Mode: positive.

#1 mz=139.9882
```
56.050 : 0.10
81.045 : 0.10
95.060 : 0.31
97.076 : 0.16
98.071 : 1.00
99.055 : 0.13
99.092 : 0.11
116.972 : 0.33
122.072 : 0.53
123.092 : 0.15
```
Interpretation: No formula scored well. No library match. Eluted at 475 s.

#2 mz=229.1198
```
95.086 : 0.16 C7H11+
106.040 : 0.25 C5H4N3+
147.067 : 0.63 C7H7N4+ (loss of C4H6N2)
147.079 : 0.14 C8H9N3+•
175.148 : 0.10
187.098 : 0.38 C10H11N4+ (loss of CH2N2)
188.094 : 0.29 C9H10N5+ (loss of C2H3N)
188.106 : 1.00 C10H12N4+•
189.110 : 0.10
229.119 : 0.20 C11H13N6+ precursor
```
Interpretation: Ion formula probably C11H13N6+. The call may need more than this one scan. Eluted at 478 s.

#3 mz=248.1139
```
95.060 : 0.08 C5H7N2+
124.087 : 0.11 C6H10N3+
137.083 : 0.59 C6H9N4+
161.082 : 1.00 C8H9N4+ (loss of C3H5NO2)
162.086 : 0.07
165.077 : 0.08 C7H9N4O+ (loss of C4H5NO)
179.093 : 0.85 C8H11N4O+ (loss of C3H3NO)
202.109 : 0.07 C10H12N5+ (loss of CH2O2)
207.088 : 0.11 C9H11N4O2+ (loss of C2H3N)
220.119 : 0.27 C10H14N5O+ (loss of CO)
```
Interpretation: Ion formula probably C11H14N5O2+. Eluted at 478 s.

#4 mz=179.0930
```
81.045 : 0.22 C4H5N2+ (loss of C4H6N2O)
95.060 : 0.28 C5H7N2+ (loss of C3H4N2O)
97.076 : 0.12 C5H9N2+ (loss of C3H2N2O)
110.072 : 0.13 C5H8N3+ (loss of C3H3NO)
116.972 : 0.13
136.087 : 0.15 C7H10N3+ (loss of HNCO)
137.083 : 1.00 C6H9N4+ (loss of C2H2O)
138.103 : 0.14
161.082 : 0.15 C8H9N4+ (loss of H2O)
179.093 : 0.20 C8H11N4O+ precursor
```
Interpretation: Ion C8H11N4O+, likely [M+H]+ of C8H10N4O; structure open. Eluted at 479 s.

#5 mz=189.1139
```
66.034 : 0.09 C4H4N+
67.029 : 0.72 C3H3N2+
80.050 : 0.10 C5H6N+
85.040 : 0.09
107.060 : 0.49 C6H7N2+ (loss of C4H6N2)
108.056 : 0.08 C5H6N3+ (loss of C5H7N)
124.087 : 0.08 C6H10N3+ (loss of C4H3N)
148.087 : 0.48 C8H10N3+ (loss of C2H3N)
149.082 : 1.00 C7H9N4+ (loss of C3H4)
189.114 : 0.19 C10H13N4+ precursor
```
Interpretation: Ion formula probably C10H13N4+. This scan alone may not settle the call. Eluted at 481 s.

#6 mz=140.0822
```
56.050 : 0.12 C3H6N+ (loss of C3H4N2O)
82.065 : 0.13 C5H8N+ (loss of CH2N2O)
95.060 : 0.34 C5H7N2+ (loss of CH3NO)
97.076 : 0.17 C5H9N2+ (loss of HNCO)
98.071 : 1.00 C4H8N3+ (loss of C2H2O)
99.055 : 0.18 C4H7N2O+ (loss of C2H3N)
116.972 : 0.37
122.071 : 0.51 C6H8N3+ (loss of H2O)
123.092 : 0.17
140.082 : 0.34 C6H10N3O+ precursor
```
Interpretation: Ion C6H10N3O+, likely [M+H]+ of C6H9N3O; structure open. Eluted at 481 s.

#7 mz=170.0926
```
59.061 : 0.56 C2H7N2+
72.081 : 0.28 C4H10N+ (loss of C3H2N2O2)
83.061 : 0.89 C4H7N2+ (loss of C3H5NO2)
89.071 : 0.33 C3H9N2O+ (loss of C4H3NO)
97.076 : 0.31 C5H9N2+ (loss of C2H3NO2)
98.071 : 0.37 C4H8N3+ (loss of C3H4O2)
100.112 : 1.00
111.092 : 0.83 C6H11N2+ (loss of CHNO2)
124.087 : 0.98 C6H10N3+ (loss of CH2O2)
152.118 : 0.29
```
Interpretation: Ion C7H12N3O2+, likely [M+H]+ of C7H11N3O2; structure open. Eluted at 482 s.
Structure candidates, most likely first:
- 1-Methyl-L-histidine, Cn1cnc(CC(N)C(=O)O)c1 as [M+H]+, p=6%
- 3-methylhistidine, C[n+]1c[nH]cc1CC(N)C(=O)O as [M+H]+, p=6%
- 2-(1H-imidazol-5-ylmethylamino)propanoic acid, CC(NCc1cnc[nH]1)C(=O)O as [M+H]+, p=4%
- other, p=84%

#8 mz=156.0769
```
69.045 : 0.44 C3H5N2+ (loss of C3H5NO2)
70.065 : 0.14 C4H8N+ (loss of C2H2N2O2)
72.081 : 0.13 C4H10N+ (loss of C2N2O2)
87.055 : 0.16 C3H7N2O+ (loss of C3H3NO)
97.076 : 0.34 C5H9N2+ (loss of CHNO2)
110.071 : 1.00 C5H8N3+ (loss of CH2O2)
111.092 : 0.20
112.087 : 0.18 C5H10N3+ (loss of CO2)
114.103 : 0.27
138.103 : 0.21
```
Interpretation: [M+H]+ of C6H9N3O2; best candidate, uncertain: histidine, NC(Cc1c[nH]cn1)C(=O)O. Eluted at 483 s.
Structure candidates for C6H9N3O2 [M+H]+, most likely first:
- histidine, NC(Cc1c[nH]cn1)C(=O)O, p=63%
- other, p=37%

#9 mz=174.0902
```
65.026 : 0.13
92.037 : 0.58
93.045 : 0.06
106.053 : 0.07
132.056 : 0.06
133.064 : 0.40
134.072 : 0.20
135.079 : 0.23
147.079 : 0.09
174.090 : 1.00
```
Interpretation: Neutral losses: HCN to 147.079. By mass alone: 134.072 C7H8N3+, 132.056 C7H6N3+. No formula scored well. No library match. Eluted at 484 s.

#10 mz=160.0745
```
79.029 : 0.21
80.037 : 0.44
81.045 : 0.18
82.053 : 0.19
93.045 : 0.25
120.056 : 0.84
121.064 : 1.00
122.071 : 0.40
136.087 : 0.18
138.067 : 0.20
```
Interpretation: By mass alone: 120.056 C6H6N3+, 93.045 C5H5N2+. No formula scored well. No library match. Eluted at 488 s.

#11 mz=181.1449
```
97.076 : 0.43 C5H9N2+ (loss of C4H8N2)
112.087 : 0.39 C5H10N3+ (loss of C4H7N)
113.964 : 1.00
116.972 : 0.81
123.092 : 0.36 C7H11N2+ (loss of C2H6N2)
138.103 : 0.39 C7H12N3+ (loss of C2H5N)
139.098 : 0.47 C6H11N4+ (loss of C3H6)
139.988 : 0.61
164.118 : 0.35 C9H14N3+ (loss of NH3)
181.145 : 0.38 C9H17N4+ precursor
```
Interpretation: Composition C9H17N4+; not identified further. Another ion of the same compound would help confirm this. Eluted at 488 s.

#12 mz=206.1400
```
95.060 : 0.23 C5H7N2+
115.964 : 0.33
137.083 : 1.00 C6H9N4+ (loss of C4H7N)
148.087 : 0.23 C8H10N3+ (loss of C2H6N2)
161.082 : 0.25 C8H9N4+ (loss of C2H7N)
163.098 : 0.23 C8H11N4+ (loss of C2H5N)
164.093 : 0.23 C7H10N5+ (loss of C3H6)
179.093 : 0.49
189.114 : 0.25 C10H13N4+ (loss of NH3)
206.140 : 0.36 C10H16N5+ precursor
```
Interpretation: Ion formula probably C10H16N5+. Eluted at 488 s.

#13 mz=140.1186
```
95.060 : 0.33 C5H7N2+ (loss of C2H7N)
97.076 : 0.18 C5H9N2+ (loss of C2H5N)
98.071 : 1.00 C4H8N3+ (loss of C3H6)
99.055 : 0.13
99.092 : 0.15 C5H11N2+ (loss of C2H3N)
100.051 : 0.16
116.972 : 0.28
122.072 : 0.50
123.092 : 0.20 C7H11N2+ (loss of NH3)
140.119 : 0.29 C7H14N3+ precursor
```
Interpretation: Ion C7H14N3+, likely [M+H]+ of C7H13N3; structure open. Eluted at 489 s.

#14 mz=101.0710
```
56.050 : 0.07 C3H6N+ (loss of CH3NO)
58.066 : 0.14 C3H8N+ (loss of HNCO)
59.061 : 1.00 C2H7N2+ (loss of C2H2O)
60.045 : 0.15 C2H6NO+ (loss of C2H3N)
60.064 : 0.03
72.081 : 0.04
74.097 : 0.07
83.069 : 0.02
84.081 : 0.09
101.071 : 0.08 C4H9N2O+ precursor
```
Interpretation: Ion C4H9N2O+, likely [M+H]+ of C4H8N2O; structure open. Eluted at 489 s.

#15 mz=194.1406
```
89.060 : 0.34
93.070 : 0.25
111.092 : 0.34 C6H11N2+ (loss of C3H5N3)
112.087 : 0.26 C5H10N3+ (loss of C4H6N2)
135.117 : 1.00
136.087 : 0.36 C7H10N3+ (loss of C2H6N2)
152.119 : 0.21 C8H14N3+ (loss of CH2N2)
153.114 : 0.23 C7H13N4+ (loss of C2H3N)
177.114 : 0.25
194.141 : 0.38 C9H16N5+ precursor
```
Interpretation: Ion formula probably C9H16N5+. This scan alone may not settle the call. Eluted at 489 s.

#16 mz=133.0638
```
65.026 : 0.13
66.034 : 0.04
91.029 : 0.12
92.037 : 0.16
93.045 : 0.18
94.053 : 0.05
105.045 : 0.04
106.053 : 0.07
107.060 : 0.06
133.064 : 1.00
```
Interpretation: Neutral losses: HCN to 106.053. By mass alone: 105.045 C6H5N2+, 93.045 C5H5N2+, 91.029 C5H3N2+, 66.034 C4H4N+. No formula scored well. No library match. Eluted at 489 s.

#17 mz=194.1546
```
58.066 : 0.17 C3H8N+
60.045 : 0.20 C2H6NO+
89.060 : 0.28
93.070 : 0.23 C7H9+
111.092 : 0.13
112.087 : 0.13
135.044 : 0.38
135.117 : 0.85 C10H15+ (loss of C2H5NO)
136.087 : 0.18
194.154 : 1.00 C12H20NO+ precursor
```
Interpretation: Ion C12H20NO+, likely [M+H]+ of C12H19NO; structure open. This scan alone may not settle the call. Eluted at 490 s.

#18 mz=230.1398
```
58.066 : 0.04 C3H8N+
147.067 : 0.07 C7H7N4+ (loss of C5H9N)
148.087 : 0.11 C8H10N3+ (loss of C4H6N2)
172.087 : 0.05 C10H10N3+ (loss of C2H6N2)
187.098 : 0.04 C10H11N4+ (loss of C2H5N)
188.093 : 0.04 C9H10N5+ (loss of C3H6)
188.106 : 0.17 C10H12N4+•
189.114 : 0.06 C10H13N4+ (loss of C2H3N)
190.109 : 0.03
230.140 : 1.00 C12H16N5+ precursor
```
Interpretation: Ion formula probably C12H16N5+. Eluted at 492 s.

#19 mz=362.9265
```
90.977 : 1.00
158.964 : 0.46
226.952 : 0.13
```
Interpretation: Reads as salt cluster ion (C5H5O10Na6+). Eluted at 492 s.

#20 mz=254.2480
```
55.055 : 0.14 C4H7+
57.070 : 0.14 C4H9+
60.045 : 0.24 C2H6NO+
69.070 : 0.37 C5H9+
83.086 : 0.32 C6H11+
87.044 : 0.14
97.101 : 0.21 C7H13+
111.117 : 0.16 C8H15+
212.238 : 0.47 C14H30N+ (loss of C2H2O)
254.248 : 1.00 C16H32NO+ precursor
```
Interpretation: Ion C16H32NO+, likely [M+H]+ of C16H31NO; structure open. Eluted at 493 s.

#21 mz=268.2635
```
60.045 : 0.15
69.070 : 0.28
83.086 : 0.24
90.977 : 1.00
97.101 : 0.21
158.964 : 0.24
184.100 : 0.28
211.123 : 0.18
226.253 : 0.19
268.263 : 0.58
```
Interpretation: Ion formula probably C17H34NO+. Eluted at 493 s.

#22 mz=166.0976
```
59.061 : 0.06 C2H7N2+
83.061 : 0.10 C4H7N2+ (loss of C4H5NO)
107.061 : 0.13 C6H7N2+ (loss of C2H5NO)
109.076 : 0.06 C6H9N2+ (loss of C2H3NO)
122.072 : 0.08 C6H8N3+ (loss of C2H4O)
124.087 : 1.00 C6H10N3+ (loss of C2H2O)
125.082 : 0.80
148.087 : 0.17 C8H10N3+ (loss of H2O)
150.103 : 0.05
166.098 : 0.33 C8H12N3O+ precursor
```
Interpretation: Ion C8H12N3O+, likely [M+H]+ of C8H11N3O; structure open. Eluted at 493 s.
Structure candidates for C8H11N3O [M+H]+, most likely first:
- N-(2,5-dimethylpyrimidin-4-yl)acetamide, CC(=O)Nc1nc(C)ncc1C (in silico), p=9%
- CC(=O)Nc1cnc(C)nc1C (in silico), p=4%
- CC(=O)Nc1nc(C)cnc1C (in silico), p=4%
- other, p=83%

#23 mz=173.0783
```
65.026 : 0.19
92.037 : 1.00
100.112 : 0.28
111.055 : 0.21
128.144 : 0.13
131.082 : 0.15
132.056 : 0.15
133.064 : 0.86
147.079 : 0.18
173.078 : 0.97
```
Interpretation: By mass alone: 131.082 C5H11N2O2+, 111.055 C5H7N2O+. No formula scored well. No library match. Eluted at 494 s.

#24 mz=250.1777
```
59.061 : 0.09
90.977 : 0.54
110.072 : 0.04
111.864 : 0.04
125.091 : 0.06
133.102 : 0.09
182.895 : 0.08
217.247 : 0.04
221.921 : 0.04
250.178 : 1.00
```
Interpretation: Ion formula probably C13H25NNaO2+. Another ion of the same compound would help confirm this. Eluted at 494 s.

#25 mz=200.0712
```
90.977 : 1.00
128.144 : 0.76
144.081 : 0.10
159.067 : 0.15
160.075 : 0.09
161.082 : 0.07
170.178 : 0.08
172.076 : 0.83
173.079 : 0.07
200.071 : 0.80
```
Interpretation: Neutral losses: CO to 172.076. By mass alone: 159.067 C8H7N4+, 144.081 C10H10N+. No formula scored well. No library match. Eluted at 495 s.

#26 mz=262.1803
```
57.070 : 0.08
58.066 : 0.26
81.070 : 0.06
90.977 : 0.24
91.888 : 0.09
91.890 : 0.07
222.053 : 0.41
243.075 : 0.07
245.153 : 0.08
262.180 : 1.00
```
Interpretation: Ion formula probably C16H24NO2+. Eluted at 495 s.

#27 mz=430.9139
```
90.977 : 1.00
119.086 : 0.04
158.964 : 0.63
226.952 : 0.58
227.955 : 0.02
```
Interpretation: Reads as salt cluster ion (C6H6O12Na7+). Eluted at 495 s.

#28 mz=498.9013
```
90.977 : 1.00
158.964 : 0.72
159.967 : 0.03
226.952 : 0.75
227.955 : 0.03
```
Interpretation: Reads as salt cluster ion (C7H3O10F6Na6+). Eluted at 496 s.

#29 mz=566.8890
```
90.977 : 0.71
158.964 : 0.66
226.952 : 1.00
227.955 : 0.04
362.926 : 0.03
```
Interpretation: Likely inorganic or metal-containing ion. Eluted at 496 s.

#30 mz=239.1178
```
89.060 : 0.07
90.977 : 0.17
100.112 : 0.23
118.065 : 0.09 C8H8N+
126.128 : 0.06
146.060 : 0.27 C9H8NO+ (loss of C6H7N)
147.068 : 0.25 C9H9NO+•
167.154 : 0.07
198.092 : 0.08 C13H12NO+ (loss of C2H3N)
239.118 : 1.00 C15H15N2O+ precursor
```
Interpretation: Composition C15H15N2O+; not identified further. This scan alone may not settle the call. Eluted at 496 s.

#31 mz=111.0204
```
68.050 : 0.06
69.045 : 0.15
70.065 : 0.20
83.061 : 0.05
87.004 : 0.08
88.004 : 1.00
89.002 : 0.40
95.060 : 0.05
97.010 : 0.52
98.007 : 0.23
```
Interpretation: No formula scored well. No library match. Eluted at 496 s.

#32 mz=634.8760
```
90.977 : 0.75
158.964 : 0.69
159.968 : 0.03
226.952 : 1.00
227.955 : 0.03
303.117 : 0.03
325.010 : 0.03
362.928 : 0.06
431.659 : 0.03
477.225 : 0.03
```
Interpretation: Likely inorganic or metal-containing ion. Eluted at 497 s.

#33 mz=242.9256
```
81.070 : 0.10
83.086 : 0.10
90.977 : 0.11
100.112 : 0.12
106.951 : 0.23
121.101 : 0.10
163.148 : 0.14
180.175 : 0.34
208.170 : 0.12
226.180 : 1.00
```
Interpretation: No formula scored well. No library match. Eluted at 498 s.

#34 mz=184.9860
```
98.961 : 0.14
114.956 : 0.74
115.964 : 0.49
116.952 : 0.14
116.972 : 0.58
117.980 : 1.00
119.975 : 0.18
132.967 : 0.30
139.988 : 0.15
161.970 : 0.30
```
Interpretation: Likely inorganic or metal-containing ion. Eluted at 498 s.

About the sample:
Mass spectrometer: Q Exactive
Study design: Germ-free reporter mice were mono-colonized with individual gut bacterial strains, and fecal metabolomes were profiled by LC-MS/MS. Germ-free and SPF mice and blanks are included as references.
Run type: blank
Study: Mono-Colonized GF Reporter Mice
Tags: Germ-free, Mouse
Repository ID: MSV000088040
